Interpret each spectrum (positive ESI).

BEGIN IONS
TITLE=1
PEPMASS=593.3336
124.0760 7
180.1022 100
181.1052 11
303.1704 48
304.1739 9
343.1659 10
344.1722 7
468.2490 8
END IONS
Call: [M+H]+ of C33H44N4O6; best candidate, uncertain: Urobilinogen, CCC1=C(C)C(Cc2[nH]c(Cc3[nH]c(CC4NC(=O)C(C)=C4CC)c(C)c3CCC(=O)O)c(CCC(=O)O)c2C)NC1=O. Class: Tetrapyrroles and derivatives. It comes off at 5.7 min.
Structure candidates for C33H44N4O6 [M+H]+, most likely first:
- Urobilinogen, CCC1=C(C)C(Cc2[nH]c(Cc3[nH]c(CC4NC(=O)C(C)=C4CC)c(C)c3CCC(=O)O)c(CCC(=O)O)c2C)NC1=O: 0.69
- CCC1=C(C)C(Cc2[nH]c(Cc3[nH]c(CC4NC(=O)C(CC)=C4C)c(C)c3CCC(=O)O)c(CCC(=O)O)c2C)NC1=O: 0.06
- none of these: 0.25
Peak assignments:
- 124.0760: C7H10NO+
- 180.1022: C10H14NO2+
- 303.1704: C17H23N2O3+
- 343.1659: C19H23N2O4+
- 468.2490: C26H34N3O5+ loss of C7H11NO

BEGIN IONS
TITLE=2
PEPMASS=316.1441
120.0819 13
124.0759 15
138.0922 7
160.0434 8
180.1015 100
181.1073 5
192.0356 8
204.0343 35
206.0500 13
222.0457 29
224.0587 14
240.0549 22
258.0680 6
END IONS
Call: Reads as calcium adduct ion (CaC13H26NO5+). It comes off at 5.8 min.

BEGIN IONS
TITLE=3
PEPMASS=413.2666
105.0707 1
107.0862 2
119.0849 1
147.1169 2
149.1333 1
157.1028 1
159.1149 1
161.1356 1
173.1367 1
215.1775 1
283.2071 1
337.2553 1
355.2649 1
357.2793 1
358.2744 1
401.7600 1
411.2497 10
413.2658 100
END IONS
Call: Composition C24H38NaO4+; not identified further. This scan alone may not settle the call. It comes off at 5.9 min.

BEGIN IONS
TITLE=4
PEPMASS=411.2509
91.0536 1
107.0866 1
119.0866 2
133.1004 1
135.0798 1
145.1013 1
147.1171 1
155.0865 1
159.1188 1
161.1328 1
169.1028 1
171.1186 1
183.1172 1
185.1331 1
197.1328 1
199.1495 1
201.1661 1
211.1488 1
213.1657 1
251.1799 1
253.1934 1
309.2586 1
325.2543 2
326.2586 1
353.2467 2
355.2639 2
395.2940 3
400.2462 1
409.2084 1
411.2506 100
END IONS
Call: C24H36NaO4+; most likely C24H36O4 as [M+Na]+. No structure assigned. Class: Steroids and steroid derivatives. It comes off at 6.1 min.
Structure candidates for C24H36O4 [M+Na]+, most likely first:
- 3,12-Diketocholanic acid, CC(CCC(=O)O)C1CCC2C3CCC4CC(=O)CCC4(C)C3CC(=O)C12C: 0.39
- 7alpha-hydroxy-3-oxochol-4-en-24-oate, CC(CCC(=O)O)C1CCC2C3C(O)CC4=CC(=O)CCC4(C)C3CCC12C: 0.16
- 3,6-Diketocholanic acid, CC(CCC(=O)O)C1CCC2C3CC(=O)C4CC(=O)CCC4(C)C3CCC12C: 0.08
- CC(CCC(=O)O)C1CC(=O)C2=C3CCC4CC(O)CCC4(C)C3CCC21C: 0.05
- none of these: 0.32
Peak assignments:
- 91.0536: C7H7+
- 107.0866: C8H11+
- 119.0866: C9H11+
- 135.0798: C9H11O+
- 145.1013: C11H13+
- 147.1171: C11H15+
- 155.0865: C12H11+
- 161.1328: C12H17+
- 183.1172: C14H15+
- 185.1331: C14H17+
- 197.1328: C15H17+
- 199.1495: C15H19+
- 211.1488: C16H19+
- 251.1799: C19H23+ loss of C5H13NaO4
- 309.2586: C23H33+ loss of CH3NaO4
- 325.2543: C23H33O+ loss of CH3NaO3
- 353.2467: C22H34NaO2+ loss of C2H2O2
- 411.2506: C24H36NaO4+ (precursor)

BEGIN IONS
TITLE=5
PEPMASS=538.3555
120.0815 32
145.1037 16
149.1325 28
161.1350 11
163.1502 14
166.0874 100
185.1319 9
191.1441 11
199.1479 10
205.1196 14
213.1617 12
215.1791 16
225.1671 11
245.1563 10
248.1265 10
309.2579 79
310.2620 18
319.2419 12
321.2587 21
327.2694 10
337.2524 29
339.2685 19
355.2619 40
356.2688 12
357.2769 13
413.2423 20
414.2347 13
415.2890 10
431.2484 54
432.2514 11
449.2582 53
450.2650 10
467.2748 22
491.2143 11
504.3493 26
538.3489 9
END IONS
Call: Ion formula probably C33H48NO5+. This scan alone may not settle the call. It comes off at 6.3 min.
Structure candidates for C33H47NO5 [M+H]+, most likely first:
- CC(CCC(=O)NC(Cc1ccccc1)C(=O)O)C1CCC2C3CCC4CC(=O)CCC4(C)C3CC(O)C12C (in silico): 0.12
- 7-oxophenylalaninolithocholic acid, CC(CCC(=O)NC(Cc1ccccc1)C(=O)O)C1CCC2C3C(=O)CC4CC(O)CCC4(C)C3CCC12C: 0.04
- none of these: 0.84
Peak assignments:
- 120.0815: C8H10N+
- 149.1325: C11H17+
- 166.0874: C9H12NO2+
- 185.1319: C14H17+
- 191.1441: C13H19O+
- 199.1479: C15H19+
- 215.1791: C16H23+
- 309.2579: C23H33+
- 319.2419: C24H31+
- 321.2587: C24H33+
- 327.2694: C23H35O+
- 337.2524: C24H33O+
- 339.2685: C24H35O+ loss of C9H13NO4
- 415.2890: C29H37NO+•
- 449.2582: C28H35NO4+•
- 450.2650: C28H36NO4+ loss of C5H12O
- 538.3489: C33H48NO5+ (precursor)

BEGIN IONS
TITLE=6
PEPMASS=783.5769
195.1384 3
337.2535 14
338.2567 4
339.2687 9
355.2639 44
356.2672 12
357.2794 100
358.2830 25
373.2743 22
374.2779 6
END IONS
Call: Tentatively CC(CCC(=O)O)C1CCC2C3C(O)CC4CC(OC(=O)CCC(C)C5CCC6C7C(O)CC8CC(O)CCC8(C)C7CC(O)C56C)CCC4(C)C3CCC12C or a related isomer (C48H78O8, [M+H]+). It comes off at 6.4 min.
Structure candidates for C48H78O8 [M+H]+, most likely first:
- CC(CCC(=O)O)C1CCC2C3C(O)CC4CC(OC(=O)CCC(C)C5CCC6C7C(O)CC8CC(O)CCC8(C)C7CC(O)C56C)CCC4(C)C3CCC12C: 0.38
- CC(CCC(=O)OC1CCC2(C)C(C1)CC(O)C1C2CC(O)C2(C)C(C(C)CCC(=O)O)CCC12)C1CCC2C3CCC4CC(O)CCC4(C)C3CC(O)C12C: 0.10
- CC(CCC(=O)OC1CCC2(C)C(C1)CC(O)C1C2CC(O)C2(C)C(C(C)CCC(=O)O)CCC12)C1CCC2C3C(O)CC4CC(O)CCC4(C)C3CCC12C: 0.07
- none of these: 0.45
Peak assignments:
- 337.2535: C24H33O+
- 339.2687: C24H35O+
- 355.2639: C24H35O2+
- 357.2794: C24H37O2+
- 373.2743: C24H37O3+

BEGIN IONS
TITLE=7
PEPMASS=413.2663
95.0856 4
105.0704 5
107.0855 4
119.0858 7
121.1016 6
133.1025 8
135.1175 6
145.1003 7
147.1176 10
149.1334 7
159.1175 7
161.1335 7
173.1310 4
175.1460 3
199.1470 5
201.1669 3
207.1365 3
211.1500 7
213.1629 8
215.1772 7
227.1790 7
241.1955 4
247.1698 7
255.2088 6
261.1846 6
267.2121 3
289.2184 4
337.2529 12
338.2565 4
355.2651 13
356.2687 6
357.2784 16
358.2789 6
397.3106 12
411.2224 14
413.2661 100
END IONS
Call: C24H38NaO4+; most likely C24H38O4 as [M+Na]+. No structure assigned. Class: Steroids and steroid derivatives. It comes off at 6.4 min.
Structure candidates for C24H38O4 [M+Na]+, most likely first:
- Apocholic acid, CC(CCC(=O)O)C1CCC2=C3CCC4CC(O)CCC4(C)C3CC(O)C21C: 0.30
- 3a,7k-chenodeoxy-cholic-acid, CC(CCC(=O)O)C1CCC2C3C(=O)CC4CC(O)CCC4(C)C3CCC12C: 0.17
- 7alpha,12alpha-Dihydroxy-5beta-chol-3-en-24-oic Acid, CC(CCC(=O)O)C1CCC2C3C(O)CC4C=CCCC4(C)C3CC(O)C12C: 0.03
- none of these: 0.50
Peak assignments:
- 95.0856: C7H11+
- 105.0704: C8H9+
- 107.0855: C8H11+
- 119.0858: C9H11+
- 121.1016: C9H13+
- 135.1175: C10H15+
- 147.1176: C11H15+
- 149.1334: C11H17+
- 159.1175: C12H15+
- 161.1335: C12H17+
- 207.1365: C11H20NaO2+
- 227.1790: C17H23+ loss of C7H15NaO4
- 241.1955: C18H25+ loss of C6H13NaO4
- 247.1698: C16H23O2+ loss of C8H15NaO2
- 261.1846: C17H25O2+ loss of C7H13NaO2
- 267.2121: C20H27+ loss of C4H11NaO4
- 337.2529: C24H33O+ loss of H5NaO3
- 355.2651: C24H35O2+ loss of H3NaO2
- 413.2661: C24H38NaO4+ (precursor)

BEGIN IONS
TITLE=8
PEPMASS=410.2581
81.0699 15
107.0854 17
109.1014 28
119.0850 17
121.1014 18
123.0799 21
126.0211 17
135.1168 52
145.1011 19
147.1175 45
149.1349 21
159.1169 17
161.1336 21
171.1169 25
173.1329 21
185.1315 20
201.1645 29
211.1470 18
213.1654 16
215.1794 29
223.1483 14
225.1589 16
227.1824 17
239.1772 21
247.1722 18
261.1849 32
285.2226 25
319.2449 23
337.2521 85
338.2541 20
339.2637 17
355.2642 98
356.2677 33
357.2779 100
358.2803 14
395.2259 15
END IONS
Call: Low-mass fragments fit 173.1329 C13H17+, 171.1169 C13H15+, 159.1169 C12H15+, 147.1175 C11H15+, 145.1011 C11H13+, 135.1168 C10H15+, 121.1014 C9H13+, 109.1014 C8H13+, 107.0854 C8H11+, 81.0699 C6H9+. It comes off at 6.4 min.

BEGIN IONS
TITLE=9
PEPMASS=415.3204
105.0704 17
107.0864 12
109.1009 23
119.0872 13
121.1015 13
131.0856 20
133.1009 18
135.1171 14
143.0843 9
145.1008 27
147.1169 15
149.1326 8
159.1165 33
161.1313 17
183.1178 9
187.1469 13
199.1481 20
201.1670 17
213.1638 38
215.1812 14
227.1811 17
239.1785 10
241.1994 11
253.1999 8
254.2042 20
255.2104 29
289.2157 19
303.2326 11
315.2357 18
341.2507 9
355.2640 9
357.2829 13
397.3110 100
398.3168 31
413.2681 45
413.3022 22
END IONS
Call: [M+H-2H2O]+ of C27H46O5; probably trihydroxycholestanoic acid, CC(CCCC(C)C1CCC2C3C(O)CC4CC(O)CCC4(C)C3CC(O)C12C)C(=O)O or a near isomer. Class: Steroids and steroid derivatives. It comes off at 6.5 min.
Structure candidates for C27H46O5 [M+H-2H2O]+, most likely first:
- trihydroxycholestanoic acid, CC(CCCC(C)C1CCC2C3C(O)CC4CC(O)CCC4(C)C3CC(O)C12C)C(=O)O: 0.21
- CC(CCCC(C)C1CC(O)C2C3C(O)CC4CC(O)CCC4(C)C3CCC12C)C(=O)O: 0.06
- CCC1C(O)C2C(CC(O)C3(C)C(C(C)CC(C)C(=O)O)CCC23)C2(C)CCC(O)CC12: 0.04
- none of these: 0.69
Peak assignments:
- 105.0704: C8H9+
- 107.0864: C8H11+
- 109.1009: C8H13+
- 121.1015: C9H13+
- 131.0856: C10H11+
- 133.1009: C10H13+
- 135.1171: C10H15+
- 145.1008: C11H13+
- 147.1169: C11H15+
- 149.1326: C11H17+
- 159.1165: C12H15+
- 183.1178: C14H15+
- 199.1481: C15H19+
- 213.1638: C16H21+
- 254.2042: C19H26+•
- 255.2104: C19H27+ loss of C8H16O3
- 289.2157: C19H29O2+ loss of C8H14O
- 303.2326: C20H31O2+ loss of C7H12O
- 355.2640: C24H35O2+ loss of C3H8O
- 397.3110: C27H41O2+ loss of H2O

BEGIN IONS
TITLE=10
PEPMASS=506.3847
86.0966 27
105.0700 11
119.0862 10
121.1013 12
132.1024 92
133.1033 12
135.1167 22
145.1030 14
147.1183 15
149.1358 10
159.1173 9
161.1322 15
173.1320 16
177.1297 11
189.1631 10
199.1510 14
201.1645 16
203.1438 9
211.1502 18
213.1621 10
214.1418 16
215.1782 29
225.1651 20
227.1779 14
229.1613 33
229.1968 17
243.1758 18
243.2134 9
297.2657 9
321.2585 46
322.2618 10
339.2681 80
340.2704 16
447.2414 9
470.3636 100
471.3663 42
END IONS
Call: [M+H]+ of C30H51NO5; probably leucinodeoxycholic acid, CC(C)CC(NC(=O)CCC(C)C1CCC2C3CCC4CC(O)CCC4(C)C3CC(O)C12C)C(=O)O or a near isomer. It comes off at 6.6 min.

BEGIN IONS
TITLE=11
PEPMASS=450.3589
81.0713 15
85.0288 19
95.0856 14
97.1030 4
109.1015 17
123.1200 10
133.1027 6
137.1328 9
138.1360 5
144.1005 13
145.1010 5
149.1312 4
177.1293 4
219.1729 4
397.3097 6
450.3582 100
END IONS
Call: Composition C27H48NO4+; not identified further. This scan alone may not settle the call. It comes off at 6.9 min.
Peak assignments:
- 85.0288: C4H5O2+
- 95.0856: C7H11+
- 109.1015: C8H13+
- 137.1328: C10H17+
- 397.3097: C27H41O2+ loss of 2 H2O + NH3
- 450.3582: C27H48NO4+ (precursor)

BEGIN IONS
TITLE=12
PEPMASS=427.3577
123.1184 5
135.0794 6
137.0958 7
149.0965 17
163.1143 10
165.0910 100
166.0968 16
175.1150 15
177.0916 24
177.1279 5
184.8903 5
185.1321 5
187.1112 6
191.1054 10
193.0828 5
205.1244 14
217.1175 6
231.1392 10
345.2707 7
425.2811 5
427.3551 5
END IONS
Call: C29H47O2+; most likely C29H46O2 as [M+H]+. No structure assigned. Class: Prenol lipids. This scan alone may not settle the call. It comes off at 8.5 min.
Structure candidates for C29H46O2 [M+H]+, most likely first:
- CC(C)=CCCC(C)=CCCC(C)CCCC1(C)CCc2c(C)c(O)c(C)c(C)c2O1: 0.30
- CC(C)=CCCC(C)=CCCC(C)=CCCC(C)CCc1c(C)c(O)c(C)c(C)c1O: 0.05
- none of these: 0.65
Peak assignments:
- 137.0958: C9H13O+
- 149.0965: C10H13O+
- 165.0910: C10H13O2+
- 177.0916: C11H13O2+
- 177.1279: C12H17O+
- 185.1321: C14H17+
- 187.1112: C13H15O+
- 231.1392: C15H19O2+ loss of C14H28
- 427.3551: C29H47O2+ (precursor)

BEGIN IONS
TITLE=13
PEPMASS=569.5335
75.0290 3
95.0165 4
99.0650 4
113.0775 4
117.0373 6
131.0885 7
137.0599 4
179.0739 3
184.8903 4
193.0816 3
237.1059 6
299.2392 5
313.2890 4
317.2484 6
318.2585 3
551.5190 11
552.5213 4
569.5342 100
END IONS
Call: Likely inorganic or metal-containing ion. This scan alone may not settle the call. It comes off at 8.6 min.

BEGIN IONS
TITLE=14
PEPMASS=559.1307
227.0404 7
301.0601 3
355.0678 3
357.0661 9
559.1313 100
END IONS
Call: Likely siloxane background ion. This scan alone may not settle the call. It comes off at 8.7 min.

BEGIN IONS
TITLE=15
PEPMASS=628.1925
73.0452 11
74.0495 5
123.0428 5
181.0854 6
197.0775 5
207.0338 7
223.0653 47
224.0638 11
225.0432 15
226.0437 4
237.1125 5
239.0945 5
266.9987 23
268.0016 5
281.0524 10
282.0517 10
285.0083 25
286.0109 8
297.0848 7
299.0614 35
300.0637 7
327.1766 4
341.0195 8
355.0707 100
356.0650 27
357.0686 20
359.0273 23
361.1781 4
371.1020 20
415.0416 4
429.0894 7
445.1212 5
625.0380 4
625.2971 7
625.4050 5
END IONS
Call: Likely siloxane background ion. It comes off at 9.2 min.

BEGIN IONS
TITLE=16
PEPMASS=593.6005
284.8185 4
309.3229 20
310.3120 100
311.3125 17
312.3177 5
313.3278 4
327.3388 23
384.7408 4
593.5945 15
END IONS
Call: Tentative formulas, best first: C38H77N2O2+ (score 0.23, explains 47%). It comes off at 9.6 min.

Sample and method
Organism or sample type: Acinonyx jubatus
Mass spectrometer: maXis
Method: C18 positive ESI maXis
Treatment: diet change to new meat diet
Time: DAY 1
Health: healthy
Material: feces
Dataset: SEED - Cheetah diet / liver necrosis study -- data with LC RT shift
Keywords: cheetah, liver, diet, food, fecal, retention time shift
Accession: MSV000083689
